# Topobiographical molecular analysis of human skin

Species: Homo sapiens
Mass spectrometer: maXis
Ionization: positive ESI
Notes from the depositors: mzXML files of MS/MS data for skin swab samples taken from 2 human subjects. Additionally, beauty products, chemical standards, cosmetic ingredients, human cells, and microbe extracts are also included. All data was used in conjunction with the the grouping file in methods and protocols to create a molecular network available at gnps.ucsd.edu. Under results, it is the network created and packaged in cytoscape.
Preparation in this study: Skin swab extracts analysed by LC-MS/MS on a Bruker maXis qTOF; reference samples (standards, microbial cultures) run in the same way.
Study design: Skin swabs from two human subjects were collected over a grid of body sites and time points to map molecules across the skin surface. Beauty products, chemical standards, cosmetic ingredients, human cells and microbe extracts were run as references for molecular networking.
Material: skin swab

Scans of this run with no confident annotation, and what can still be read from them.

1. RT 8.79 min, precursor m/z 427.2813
mass=105.072;height=2
mass=111.117;height=2 [C8H15+]
mass=119.083;height=2
mass=121.098;height=2
mass=128.081;height=2
mass=133.104;height=2
mass=137.104;height=2
mass=147.118;height=2
mass=153.120;height=2
mass=163.130;height=3
mass=192.182;height=2
mass=217.198;height=2
mass=223.163;height=1
mass=231.212;height=2 [C17H27+]
mass=245.225;height=3
mass=246.993;height=2
mass=251.059;height=2
mass=263.237;height=5 [C18H31O+]
mass=267.177;height=4
mass=287.131;height=2
mass=289.215;height=2
mass=289.265;height=2
mass=293.278;height=1
mass=299.173;height=2
mass=301.301;height=2
mass=307.261;height=30
mass=308.268;height=10
mass=309.274;height=3
mass=329.166;height=3
mass=343.262;height=2
mass=408.367;height=2
mass=409.344;height=2
mass=412.362;height=2
mass=424.201;height=1
mass=427.280;height=100 [C25H40NaO4+ (precursor)]
-> [M+Na]+ of C25H40O4; a weak lead is 2-O-(6-methylheptyl) 1-O-nonyl benzene-1,2-dicarboxylate, CCCCCCCCCOC(=O)c1ccccc1C(=O)OCCCCCC(C)C or something close to it. Another ion of the same compound would help confirm this.

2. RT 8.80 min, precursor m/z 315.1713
mass=141.161;height=6
mass=142.978;height=8
mass=149.059;height=48
mass=150.060;height=7
mass=151.058;height=7
mass=157.000;height=11
mass=172.117;height=7
mass=175.015;height=100 [C6H8O4P+]
mass=176.012;height=6
mass=177.018;height=8
mass=177.092;height=10
mass=193.027;height=6
mass=195.131;height=7
mass=199.095;height=7
mass=216.036;height=7
mass=253.073;height=7
mass=277.283;height=7
mass=279.190;height=6
mass=289.973;height=5
mass=313.159;height=10
-> Likely formula C16H27O4P ([M+H]+, ion C16H28O4P+). Likely class: Organic phosphoric acids and derivatives.
Candidates for C16H27O4P [M+H]+, with the chance of each: 8-methylnonyl phenyl hydrogen phosphate, CC(C)CCCCCCCOP(=O)(O)Oc1ccccc1 0.21; decyl phenyl hydrogen phosphate, CCCCCCCCCCOP(=O)(O)Oc1ccccc1 0.16; (4-decylphenyl) dihydrogen phosphate, CCCCCCCCCCc1ccc(OP(=O)(O)O)cc1 0.06; dipentyl phenyl phosphate, CCCCCOP(=O)(OCCCCC)Oc1ccccc1 0.03; [2-(8-methylnonyl)phenyl] dihydrogen phosphate, CC(C)CCCCCCCc1ccccc1OP(=O)(O)O 0.03; something else 0.51

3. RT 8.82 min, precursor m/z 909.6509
mass=175.015;height=100
mass=176.018;height=5
mass=193.024;height=5 [C6H10O5P+]
mass=315.170;height=39
mass=316.173;height=10
mass=455.326;height=46
mass=456.330;height=14
mass=909.641;height=3 [C52H95O8P2+ (precursor)]
-> Tentative composition C52H95O8P2+.
Candidates for C26H47O4P [2M+H]+, with the chance of each: bis(8-methylnonyl) phenyl phosphate, CC(C)CCCCCCCOP(=O)(OCCCCCCCC(C)C)Oc1ccccc1 0.17; didecyl phenyl phosphate, CCCCCCCCCCOP(=O)(OCCCCCCCCCC)Oc1ccccc1 0.12; (4-hydroxyphenyl) bis(8-methylnonyl) phosphite, CC(C)CCCCCCCOP(OCCCCCCCC(C)C)Oc1ccc(O)cc1 0.07; something else 0.64

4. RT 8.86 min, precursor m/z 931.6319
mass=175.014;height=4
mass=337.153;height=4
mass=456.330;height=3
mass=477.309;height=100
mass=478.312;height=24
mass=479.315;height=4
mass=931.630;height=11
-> Tentative composition C52H94NaO8P2+.

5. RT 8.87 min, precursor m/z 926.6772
mass=175.015;height=100
mass=176.016;height=6
mass=193.025;height=5 [C6H10O5P+]
mass=196.995;height=8
mass=315.170;height=23
mass=316.171;height=8
mass=337.154;height=12
mass=455.327;height=93
mass=456.330;height=28
mass=457.331;height=5
mass=471.345;height=4
mass=477.309;height=99
mass=478.311;height=16
mass=565.954;height=3
mass=678.978;height=3
mass=909.650;height=7 [C52H95O8P2+ (NH3 lost)]
mass=910.657;height=4
mass=922.009;height=18
mass=923.012;height=23
mass=924.012;height=6
-> Tentative composition C52H98NO8P2+. Another ion of the same compound would help confirm this.

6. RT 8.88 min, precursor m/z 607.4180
mass=115.110;height=3 [C7H15O+]
mass=117.090;height=1 [C6H13O2+]
mass=129.055;height=1 [C6H9O3+]
mass=155.129;height=1
mass=173.152;height=5 [C10H21O2+]
mass=174.152;height=2
mass=175.131;height=1 [C9H19O3+]
mass=185.132;height=2 [C14H17+]
mass=214.154;height=2
mass=216.129;height=1
mass=231.194;height=1 [C13H27O3+]
mass=233.171;height=2 [C12H25O4+]
mass=234.202;height=1
mass=272.192;height=3
mass=289.236;height=1 [C16H33O4+]
mass=290.223;height=1
mass=291.291;height=1
mass=298.744;height=1
mass=309.220;height=1
mass=327.248;height=1
mass=328.252;height=1
mass=356.771;height=1
mass=364.218;height=1
mass=405.322;height=1 [C22H45O6+]
mass=406.320;height=1
mass=423.360;height=3
mass=471.246;height=1
mass=476.315;height=1
mass=495.293;height=1 [C25H44NaO8+]
mass=561.358;height=1
mass=563.364;height=1
mass=597.953;height=1
mass=598.457;height=1
mass=605.402;height=1
mass=605.458;height=1
mass=607.416;height=100 [C33H60NaO8+ (precursor)]
-> Likely formula C33H60O8 ([M+Na]+, ion C33H60NaO8+). Another ion of the same compound would help confirm this.

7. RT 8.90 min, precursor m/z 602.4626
mass=101.060;height=14 [C5H9O2+]
mass=111.043;height=17 [C6H7O2+]
mass=115.110;height=6 [C7H15O+]
mass=129.053;height=24 [C6H9O3+]
mass=151.074;height=18 [C9H11O2+]
mass=152.073;height=10
mass=173.154;height=7 [C10H21O2+]
mass=179.069;height=6 [C10H11O3+]
mass=201.111;height=7 [C10H17O4+]
mass=207.069;height=6
mass=214.153;height=7
mass=215.125;height=19 [C11H19O4+]
mass=225.075;height=34 [C11H13O5+]
mass=241.179;height=19 [C14H25O3+]
mass=255.196;height=10
mass=259.193;height=6
mass=269.718;height=6
mass=281.135;height=18 [C15H21O5+]
mass=282.141;height=13
mass=299.149;height=6 [C15H23O6+]
mass=327.252;height=100 [C19H35O4+]
mass=328.255;height=25
mass=329.154;height=5
mass=329.259;height=9
mass=343.178;height=15
mass=345.264;height=8 [C19H37O5+]
mass=361.186;height=6 [C17H29O8+]
mass=411.273;height=36
mass=412.270;height=8
mass=455.300;height=11
mass=463.340;height=6
mass=473.309;height=21 [C25H45O8+]
mass=474.312;height=9
mass=585.432;height=36 [C33H61O8+ (NH3 lost)]
mass=586.437;height=13
mass=602.458;height=7 [C33H64NO8+ (precursor)]
-> Likely formula C33H60O8 ([M+NH4]+, ion C33H64NO8+). This scan alone may not settle the call.

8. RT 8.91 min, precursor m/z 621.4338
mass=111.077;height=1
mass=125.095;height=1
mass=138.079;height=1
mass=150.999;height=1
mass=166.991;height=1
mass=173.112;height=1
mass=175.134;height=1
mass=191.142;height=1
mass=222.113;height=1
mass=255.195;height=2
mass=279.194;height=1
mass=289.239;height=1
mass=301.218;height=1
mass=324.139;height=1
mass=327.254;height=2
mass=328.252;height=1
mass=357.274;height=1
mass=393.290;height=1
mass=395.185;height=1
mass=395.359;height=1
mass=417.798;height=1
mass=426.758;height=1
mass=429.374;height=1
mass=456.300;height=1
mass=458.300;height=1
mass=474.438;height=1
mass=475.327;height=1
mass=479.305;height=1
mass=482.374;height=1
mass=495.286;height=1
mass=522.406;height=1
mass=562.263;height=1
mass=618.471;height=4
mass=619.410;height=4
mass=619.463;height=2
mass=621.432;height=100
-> The ion is C34H62NaO8+. Another ion of the same compound would help confirm this.

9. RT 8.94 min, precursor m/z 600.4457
mass=105.067;height=6
mass=117.094;height=5
mass=129.053;height=9 [C6H9O3+]
mass=133.064;height=16 [C9H9O+]
mass=141.110;height=6
mass=151.075;height=10 [C9H11O2+]
mass=161.059;height=22 [C10H9O2+]
mass=163.072;height=6
mass=173.153;height=5 [C10H21O2+]
mass=179.070;height=13 [C10H11O3+]
mass=180.076;height=5
mass=189.054;height=19 [C11H9O3+]
mass=197.078;height=14 [C10H13O4+]
mass=201.113;height=9
mass=202.115;height=5
mass=207.064;height=19 [C11H11O4+]
mass=225.075;height=100 [C11H13O5+]
mass=226.076;height=11
mass=231.194;height=5 [C13H27O3+]
mass=243.084;height=8 [C11H15O6+]
mass=255.193;height=18 [C15H27O3+]
mass=281.138;height=32 [C15H21O5+]
mass=282.139;height=6
mass=283.142;height=5
mass=299.147;height=40 [C15H23O6+]
mass=327.250;height=14 [C19H35O4+]
mass=328.257;height=5
mass=394.259;height=5
mass=411.273;height=84 [C23H39O6+]
mass=412.272;height=21
mass=467.338;height=16 [C27H47O6+]
mass=468.339;height=6
mass=473.302;height=6
mass=523.397;height=13 [C31H55O6+ (C2H7NO2 lost)]
mass=524.388;height=6 [C30H54NO6+ (C3H8O2 lost)]
mass=598.447;height=8
-> Tentative composition C33H62NO8+.

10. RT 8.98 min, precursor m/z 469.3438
mass=175.014;height=100 [C6H8O4P+]
mass=176.017;height=5
mass=193.025;height=5
mass=315.170;height=27 [C16H28O4P+]
mass=455.328;height=15 [C26H48O4P+ (CH2 lost)]
-> Likely formula C27H49O4P ([M+H]+, ion C27H50O4P+).
Candidates for C27H49O4P [M+H]+, with the chance of each: CC(C)CCCCCCCCOP(=O)(OCCCCCCCC(C)C)Oc1ccccc1 (in silico) 0.13; CCCCCCCCCCCOP(=O)(OCCCCCCCCCC)Oc1ccccc1 (in silico) 0.06; something else 0.81

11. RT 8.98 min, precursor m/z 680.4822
mass=105.070;height=5 [C8H9+]
mass=167.106;height=5
mass=217.144;height=5
mass=226.954;height=6
mass=232.134;height=11
mass=232.205;height=6 [C16H26N+]
mass=251.046;height=10
mass=262.141;height=8
mass=272.195;height=6
mass=283.262;height=13
mass=307.111;height=10
mass=308.147;height=16
mass=309.280;height=8
mass=327.077;height=43
mass=328.080;height=6
mass=337.104;height=29
mass=337.149;height=6
mass=345.180;height=15
mass=364.212;height=8
mass=365.134;height=65
mass=366.138;height=23
mass=367.146;height=8
mass=383.139;height=52 [C22H24O4P+]
mass=384.145;height=14
mass=439.202;height=55 [C26H32O4P+]
mass=440.207;height=11
mass=441.202;height=5
mass=441.313;height=5
mass=494.350;height=7
mass=495.261;height=28 [C30H40O4P+]
mass=496.267;height=9
mass=497.268;height=8
mass=607.389;height=13 [C38H56O4P+ (C4H11N lost)]
mass=663.451;height=100 [C42H64O4P+ (NH3 lost)]
mass=664.455;height=54
mass=665.463;height=12
-> [M+NH4]+ of C42H63O4P, probably Tris(2,4-di-tert-butylphenyl)phosphate, CC(C)(C)c1ccc(OP(=O)(Oc2ccc(C(C)(C)C)cc2C(C)(C)C)Oc2ccc(C(C)(C)C)cc2C(C)(C)C)c(C(C)(C)C)c1.
Candidates for C42H63O4P [M+NH4]+, with the chance of each: Tris(2,4-di-tert-butylphenyl)phosphate, CC(C)(C)c1ccc(OP(=O)(Oc2ccc(C(C)(C)C)cc2C(C)(C)C)Oc2ccc(C(C)(C)C)cc2C(C)(C)C)c(C(C)(C)C)c1 0.81; something else 0.19

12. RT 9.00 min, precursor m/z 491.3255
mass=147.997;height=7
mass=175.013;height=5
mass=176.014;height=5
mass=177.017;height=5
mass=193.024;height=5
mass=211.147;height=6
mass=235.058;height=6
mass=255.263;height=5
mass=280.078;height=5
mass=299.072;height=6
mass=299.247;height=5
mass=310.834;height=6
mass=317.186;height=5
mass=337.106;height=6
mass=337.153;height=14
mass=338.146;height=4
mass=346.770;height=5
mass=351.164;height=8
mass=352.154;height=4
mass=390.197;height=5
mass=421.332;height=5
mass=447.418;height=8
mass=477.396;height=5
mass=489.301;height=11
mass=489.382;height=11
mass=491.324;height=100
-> Tentative composition C27H49NaO4P+. Another ion of the same compound would help confirm this.

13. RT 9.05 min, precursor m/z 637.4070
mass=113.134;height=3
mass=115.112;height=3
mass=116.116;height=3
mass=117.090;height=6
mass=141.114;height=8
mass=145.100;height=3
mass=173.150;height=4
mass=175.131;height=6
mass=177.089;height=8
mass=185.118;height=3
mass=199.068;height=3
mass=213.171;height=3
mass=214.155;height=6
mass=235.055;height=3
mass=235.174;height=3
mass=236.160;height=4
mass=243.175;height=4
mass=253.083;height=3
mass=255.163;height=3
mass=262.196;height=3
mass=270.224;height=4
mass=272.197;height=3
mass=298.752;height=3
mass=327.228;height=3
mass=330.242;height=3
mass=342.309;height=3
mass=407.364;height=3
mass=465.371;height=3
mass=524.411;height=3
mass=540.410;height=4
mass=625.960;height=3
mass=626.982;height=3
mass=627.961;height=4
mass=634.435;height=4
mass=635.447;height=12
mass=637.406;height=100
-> Tentative composition C34H62KO8+. Another ion of the same compound would help confirm this.

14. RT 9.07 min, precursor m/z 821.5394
mass=112.083;height=2
mass=141.115;height=4
mass=244.087;height=2
mass=269.731;height=2
mass=297.277;height=2 [C19H37O2+]
mass=309.276;height=2
mass=323.334;height=2
mass=328.254;height=3
mass=349.163;height=3
mass=353.190;height=3
mass=356.287;height=2
mass=357.898;height=2
mass=363.729;height=2
mass=365.133;height=30
mass=366.137;height=7
mass=367.136;height=2
mass=406.173;height=2
mass=416.102;height=2
mass=441.229;height=2
mass=469.299;height=2 [C22H45O10+]
mass=477.279;height=2
mass=495.290;height=6
mass=496.294;height=3
mass=528.362;height=2
mass=549.339;height=2
mass=569.244;height=2
mass=587.396;height=2 [C28H59O12+]
mass=695.395;height=10 [C35H60NaO12+]
mass=695.541;height=2
mass=696.404;height=5
mass=698.333;height=2
mass=817.392;height=2
mass=817.599;height=4
mass=818.401;height=3
mass=818.589;height=5
mass=821.538;height=100 [C44H78NaO12+ (precursor)]
-> Likely formula C44H78O12 ([M+Na]+, ion C44H78NaO12+). Another ion of the same compound would help confirm this.

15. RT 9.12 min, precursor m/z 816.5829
mass=101.058;height=23 [C5H9O2+]
mass=102.065;height=4
mass=111.044;height=26 [C6H7O2+]
mass=112.048;height=4
mass=129.054;height=18 [C6H9O3+]
mass=130.055;height=5
mass=183.101;height=7 [C10H15O3+]
mass=201.109;height=7 [C10H17O4+]
mass=219.122;height=4 [C10H19O5+]
mass=255.196;height=16 [C15H27O3+]
mass=291.176;height=4
mass=327.250;height=27 [C19H35O4+]
mass=329.157;height=7 [C16H25O7+]
mass=365.136;height=17 [C22H21O5+]
mass=383.207;height=4 [C20H31O7+]
mass=401.218;height=17
mass=423.355;height=5 [C30H47O+]
mass=473.309;height=6 [C25H45O8+]
mass=474.309;height=7 [C24H44NO8+]
mass=495.281;height=5 [C23H43O11+]
mass=511.251;height=4
mass=520.503;height=4 [C34H66NO2+]
mass=529.261;height=11
mass=545.363;height=5 [C29H53O9+]
mass=549.340;height=5
mass=569.254;height=5
mass=637.399;height=4
mass=655.402;height=7
mass=656.408;height=10
mass=673.413;height=16 [C35H61O12+]
mass=674.418;height=7
mass=695.398;height=16
mass=799.559;height=29 [C44H79O12+ (NH3 lost)]
mass=800.557;height=16
mass=801.568;height=6
mass=816.582;height=100 [C44H82NO12+ (precursor)]
-> Tentative composition C44H82NO12+.

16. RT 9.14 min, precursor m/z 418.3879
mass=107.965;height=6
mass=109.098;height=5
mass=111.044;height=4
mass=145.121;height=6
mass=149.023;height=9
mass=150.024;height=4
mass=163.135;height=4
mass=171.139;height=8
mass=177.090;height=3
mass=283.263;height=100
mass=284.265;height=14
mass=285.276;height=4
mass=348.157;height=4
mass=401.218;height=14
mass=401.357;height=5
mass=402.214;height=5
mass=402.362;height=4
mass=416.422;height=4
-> The ion is C24H52NO4+. Some main peaks are unassigned, so the spectrum may be mixed.
